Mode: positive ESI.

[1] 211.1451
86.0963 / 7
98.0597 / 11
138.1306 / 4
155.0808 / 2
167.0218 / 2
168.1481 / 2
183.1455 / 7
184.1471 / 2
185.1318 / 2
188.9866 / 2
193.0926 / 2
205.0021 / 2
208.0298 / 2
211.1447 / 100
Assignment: Tentatively Cyclo(proline-leucine), CC(C)CC1NC(=O)C2CCCN2C1=O or a related isomer (C11H18N2O2, [M+H]+). Retention 311 s.

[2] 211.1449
86.0975 / 18 [C5H12N+]
98.0590 / 4 [C5H8NO+]
123.0418 / 2
138.1301 / 3
147.1177 / 2
151.9741 / 2
154.0794 / 3
155.1523 / 3
155.1698 / 2
161.0689 / 2
183.1497 / 2 [C10H19N2O+]
195.1097 / 1
196.0675 / 2
211.1452 / 100 [C11H19N2O2+ precursor]
Assignment: Ion C11H19N2O2+, likely [M+H]+ of C11H18N2O2; structure open. Class: Carboxylic acids and derivatives. Estimated probability 0.76. Retention 244 s.
Ranked candidates for C11H18N2O2 [M+H]+: 0.10 CCCCC1NC(=O)C2CCCN2C1=O | 0.09 Cyclo(proline-leucine), CC(C)CC1NC(=O)C2CCCN2C1=O | 0.81 other

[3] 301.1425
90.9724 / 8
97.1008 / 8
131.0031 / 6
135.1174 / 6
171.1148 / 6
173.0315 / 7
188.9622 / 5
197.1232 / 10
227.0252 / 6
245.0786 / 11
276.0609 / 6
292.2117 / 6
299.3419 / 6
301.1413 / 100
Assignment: Tentative composition C16H22NaO4+. This scan alone may not settle the call. Retention 302 s.

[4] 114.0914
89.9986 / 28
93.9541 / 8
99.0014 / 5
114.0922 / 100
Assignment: Composition C6H12NO+; not identified further. Retention 494 s.

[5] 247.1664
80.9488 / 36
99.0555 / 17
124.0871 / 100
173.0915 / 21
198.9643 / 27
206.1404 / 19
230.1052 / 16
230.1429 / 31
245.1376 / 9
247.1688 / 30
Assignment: Tentative composition C12H19N6+. This scan alone may not settle the call. Retention 529 s.

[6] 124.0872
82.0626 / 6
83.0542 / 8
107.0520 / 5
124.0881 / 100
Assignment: Tentative composition C6H10N3+. Retention 543 s.

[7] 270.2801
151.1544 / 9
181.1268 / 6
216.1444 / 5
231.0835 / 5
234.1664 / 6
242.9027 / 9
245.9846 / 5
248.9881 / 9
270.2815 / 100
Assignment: Tentative composition C17H36NO+. This scan alone may not settle the call. Retention 409 s.

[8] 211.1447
84.9557 / 2
86.0971 / 20 [C5H12N+]
96.0803 / 2 [C6H10N+]
99.0906 / 2 [C5H11N2+]
116.0511 / 2
125.0303 / 1
126.0805 / 2
127.0883 / 2
150.9881 / 1
155.0823 / 2 [C7H11N2O2+]
166.1226 / 5 [C10H16NO+]
183.1525 / 3
184.1608 / 2
211.1452 / 100 [C11H19N2O2+ precursor]
Assignment: Ion C11H19N2O2+, likely [M+H]+ of C11H18N2O2; structure open. Estimated probability 0.81. Retention 283 s.

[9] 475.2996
80.9508 / 7
192.9111 / 7
227.0393 / 7
251.0486 / 55
284.8167 / 8
307.1089 / 18 [C16H20O4P+]
308.1100 / 9
363.1726 / 100 [C20H28O4P+]
363.2032 / 31
365.1870 / 10 [C20H30O4P+]
381.1875 / 12
419.2350 / 65 [C24H36O4P+]
420.2426 / 17 [C24H37O4P+•]
475.2964 / 17 [C28H44O4P+ precursor]
Assignment: Tentatively bis(2,4-ditert-butylphenyl) hydrogen phosphate, CC(C)(C)c1ccc(OP(=O)(O)Oc2ccc(C(C)(C)C)cc2C(C)(C)C)c(C(C)(C)C)c1 (C28H43O4P, [M+H]+). This scan alone may not settle the call. Estimated probability 0.52. Retention 394 s.
Ranked candidates for C28H43O4P [M+H]+: 0.52 bis(2,4-ditert-butylphenyl) hydrogen phosphate, CC(C)(C)c1ccc(OP(=O)(O)Oc2ccc(C(C)(C)C)cc2C(C)(C)C)c(C(C)(C)C)c1 | 0.03 bis(3,5-ditert-butylphenyl) hydrogen phosphate, CC(C)(C)c1cc(OP(=O)(O)Oc2cc(C(C)(C)C)cc(C(C)(C)C)c2)cc(C(C)(C)C)c1 | 0.45 other

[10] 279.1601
78.0329 / 10
84.9490 / 8
117.0661 / 8
121.0285 / 9 [C7H5O2+]
149.0241 / 100 [C8H5O3+]
157.1005 / 10 [C12H13+]
167.0381 / 8
204.9386 / 7
212.9682 / 10
215.0403 / 13
219.0579 / 8
223.0969 / 6 [C12H15O4+]
230.0716 / 8
257.0827 / 8
Assignment: Tentatively Diisobutyl phthalate, CC(C)COC(=O)c1ccccc1C(=O)OCC(C)C or a related isomer (C16H22O4, [M+H]+). Class: Benzene and substituted derivatives. Estimated probability 0.63. Retention 302 s.
Ranked candidates for C16H22O4 [M+H]+: 0.14 Diisobutyl phthalate, CC(C)COC(=O)c1ccccc1C(=O)OCC(C)C | 0.05 Dibutyl terephthalate, CCCCOC(=O)c1ccc(C(=O)OCCCC)cc1 | 0.81 other

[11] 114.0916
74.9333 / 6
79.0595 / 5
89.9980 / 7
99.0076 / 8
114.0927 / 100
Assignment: Composition C6H12NO+; not identified further. Retention 537 s.

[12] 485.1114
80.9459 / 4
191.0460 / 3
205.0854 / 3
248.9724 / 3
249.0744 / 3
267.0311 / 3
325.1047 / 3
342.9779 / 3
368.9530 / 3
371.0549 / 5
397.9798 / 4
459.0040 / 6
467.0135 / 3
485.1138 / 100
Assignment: Tentative composition C23H21F3N2NaO3S+. This ion alone may not settle the call. Retention 357 s.

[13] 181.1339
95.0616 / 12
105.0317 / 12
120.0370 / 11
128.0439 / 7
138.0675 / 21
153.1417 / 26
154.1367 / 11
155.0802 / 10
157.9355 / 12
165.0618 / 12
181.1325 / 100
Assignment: Composition C10H17N2O+; not identified further. This scan alone may not settle the call. Retention 520 s.

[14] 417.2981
97.1005 / 15 [C7H13+]
106.0491 / 72 [C3H8NO3+]
116.0335 / 25 [C4H6NO3+]
133.0638 / 17 [C9H9O+]
145.0624 / 29
163.0736 / 33
168.9111 / 13
197.1299 / 11 [C10H17N2O2+]
237.2180 / 19
284.2850 / 17
293.1281 / 12
312.2527 / 100 [C18H34NO3+]
381.2728 / 18 [C21H37N2O4+]
399.2903 / 29
Assignment: Ion C21H41N2O6+, likely [M+H]+ of C21H40N2O6; structure open. This scan alone may not settle the call. Estimated probability 0.80. Retention 270 s.
Ranked candidates for C21H40N2O6 [M+H]+: 0.10 CCCCCCCCCCCCCC(O)CC(=O)NCC(=O)NC(CO)C(=O)O (in silico) | 0.04 CC(C)CCCCCCCCCCC(O)CC(=O)NCC(=O)NC(CO)C(=O)O (in silico) | 0.86 other

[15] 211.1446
80.9587 / 2
86.0958 / 20 [C5H12N+]
87.0597 / 2
98.0597 / 5 [C5H8NO+]
105.0671 / 2 [C3H9N2O2+]
114.0906 / 2 [C6H12NO+]
123.0798 / 3 [C8H11O+]
123.1262 / 3
135.1259 / 3
154.0796 / 2
183.1094 / 3
183.1495 / 2 [C10H19N2O+]
195.0997 / 3
211.1444 / 100 [C11H19N2O2+ precursor]
Assignment: Ion C11H19N2O2+, likely [M+H]+ of C11H18N2O2; structure open. Estimated probability 0.81. Retention 513 s.
Ranked candidates for C11H18N2O2 [M+H]+: 0.07 Cyclo(proline-leucine), CC(C)CC1NC(=O)C2CCCN2C1=O | 0.07 CCCCC1NC(=O)C2CCCN2C1=O | 0.86 other

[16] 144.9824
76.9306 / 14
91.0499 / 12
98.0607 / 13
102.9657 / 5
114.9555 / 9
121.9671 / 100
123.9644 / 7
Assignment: Tentative composition C5H2N2NaS+. This scan alone may not settle the call. Much of the strong signal is not assigned to this ion. Retention 472 s.

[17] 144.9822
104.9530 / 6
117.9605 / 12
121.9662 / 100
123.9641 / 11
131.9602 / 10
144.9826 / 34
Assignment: Tentative composition C2H7ClO3P+. This scan alone may not settle the call. Much of the strong signal is not assigned to this ion. Retention 496 s.

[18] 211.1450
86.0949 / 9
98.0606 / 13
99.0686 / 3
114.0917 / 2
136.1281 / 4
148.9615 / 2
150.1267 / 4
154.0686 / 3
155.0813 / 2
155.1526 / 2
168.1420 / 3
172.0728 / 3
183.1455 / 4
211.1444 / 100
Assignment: Ion C11H19N2O2+, likely [M+H]+ of C11H18N2O2; structure open. Retention 449 s.

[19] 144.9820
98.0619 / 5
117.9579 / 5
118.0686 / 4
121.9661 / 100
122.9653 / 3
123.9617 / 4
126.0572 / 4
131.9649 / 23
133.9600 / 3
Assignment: Reads as inorganic or metal-containing ion. Estimated probability 0.80. Retention 526 s.

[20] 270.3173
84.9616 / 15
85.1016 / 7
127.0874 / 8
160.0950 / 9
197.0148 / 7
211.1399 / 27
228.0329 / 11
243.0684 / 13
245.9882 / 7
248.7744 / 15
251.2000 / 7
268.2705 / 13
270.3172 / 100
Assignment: Tentative composition C18H40N+. This scan alone may not settle the call. Retention 309 s.

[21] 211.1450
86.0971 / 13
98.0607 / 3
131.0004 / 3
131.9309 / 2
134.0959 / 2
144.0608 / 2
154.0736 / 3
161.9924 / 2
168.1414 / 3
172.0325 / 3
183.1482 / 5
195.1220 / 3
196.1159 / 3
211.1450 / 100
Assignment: Ion C11H19N2O2+, likely [M+H]+ of C11H18N2O2; structure open. Retention 344 s.

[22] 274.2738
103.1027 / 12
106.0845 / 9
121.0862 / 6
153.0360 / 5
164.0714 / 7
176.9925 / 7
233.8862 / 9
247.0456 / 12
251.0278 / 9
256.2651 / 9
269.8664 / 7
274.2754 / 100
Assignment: Composition C16H36NO2+; not identified further. Retention 506 s.

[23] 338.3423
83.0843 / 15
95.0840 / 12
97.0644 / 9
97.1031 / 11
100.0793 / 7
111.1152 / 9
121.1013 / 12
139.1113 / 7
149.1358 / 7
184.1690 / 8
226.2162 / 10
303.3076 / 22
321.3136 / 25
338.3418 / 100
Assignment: Ion C22H44NO+, likely [M+H]+ of C22H43NO; structure open. Retention 467 s.

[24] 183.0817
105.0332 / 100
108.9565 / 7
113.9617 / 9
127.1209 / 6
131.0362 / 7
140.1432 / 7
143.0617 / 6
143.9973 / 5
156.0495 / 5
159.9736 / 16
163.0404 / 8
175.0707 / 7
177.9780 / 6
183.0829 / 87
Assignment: Formula candidates: C13H11O+ (score 0.36, explains 17%). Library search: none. Retention 229 s.

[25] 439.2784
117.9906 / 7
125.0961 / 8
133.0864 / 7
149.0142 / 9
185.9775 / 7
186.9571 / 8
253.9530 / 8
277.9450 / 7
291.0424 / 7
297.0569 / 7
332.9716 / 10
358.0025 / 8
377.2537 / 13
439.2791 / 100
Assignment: Composition C21H40N2NaO6+; not identified further. This ion alone may not settle the call. Retention 271 s.

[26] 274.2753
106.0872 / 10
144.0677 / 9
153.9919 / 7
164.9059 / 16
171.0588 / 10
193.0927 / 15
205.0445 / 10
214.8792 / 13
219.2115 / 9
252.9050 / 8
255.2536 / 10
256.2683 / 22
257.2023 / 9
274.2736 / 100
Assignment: Tentative composition C16H36NO2+. This scan alone may not settle the call. Retention 539 s.

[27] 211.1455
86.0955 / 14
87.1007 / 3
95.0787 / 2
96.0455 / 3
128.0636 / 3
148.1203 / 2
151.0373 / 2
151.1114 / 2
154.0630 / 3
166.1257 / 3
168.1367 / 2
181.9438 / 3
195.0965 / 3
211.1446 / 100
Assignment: Composition C11H19N2O2+; not identified further. This scan alone may not settle the call. Retention 371 s.

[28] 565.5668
223.1033 / 3
281.2971 / 37 [C18H37N2+]
282.2811 / 100 [C18H36NO+]
283.2838 / 17
299.3088 / 55
300.3096 / 9
309.3299 / 26
310.2500 / 3
310.3133 / 89 [C20H40NO+]
311.3163 / 31
327.3370 / 56 [C20H43N2O+]
328.3456 / 6
563.3796 / 4
565.5677 / 97 [C36H73N2O2+ precursor]
Assignment: Likely N-[2-(hexadecanoylamino)ethyl]octadecanamide, CCCCCCCCCCCCCCCCCC(=O)NCCNC(=O)CCCCCCCCCCCCCCC or a close isomer (C36H72N2O2, [M+H]+). Estimated probability 0.72. Retention 566 s.
Ranked candidates for C36H72N2O2 [M+H]+: 0.72 N-[2-(hexadecanoylamino)ethyl]octadecanamide, CCCCCCCCCCCCCCCCCC(=O)NCCNC(=O)CCCCCCCCCCCCCCC | 0.28 other

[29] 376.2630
86.0594 / 60 [C4H8NO+]
89.0593 / 9
117.0711 / 15 [C9H9+]
119.1022 / 9
145.1013 / 100 [C11H13+]
157.1095 / 9
159.1159 / 23 [C12H15+]
160.1194 / 16
230.1554 / 20 [C15H20NO+]
247.9632 / 12
311.2646 / 9
317.1251 / 10
343.0471 / 10
376.2661 / 69 [C26H34NO+ precursor]
Assignment: Ion C26H34NO+, likely [M+H]+ of C26H33NO; structure open. This scan alone may not settle the call. Estimated probability 0.81. Retention 347 s.

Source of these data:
Species named by the depositors: Homo sapiens
MS platform: maXis
Sample metadata: strain: Bacteroides dorei CL03T12C01; medium: reinforced clostridial medium; extract: SPE, 100% methanol elution; method: C18 reverse phase, positive ESI, maXis Impact HD; material: culture supernatant; setting: anaerobic
Data set: HMP cultures full set
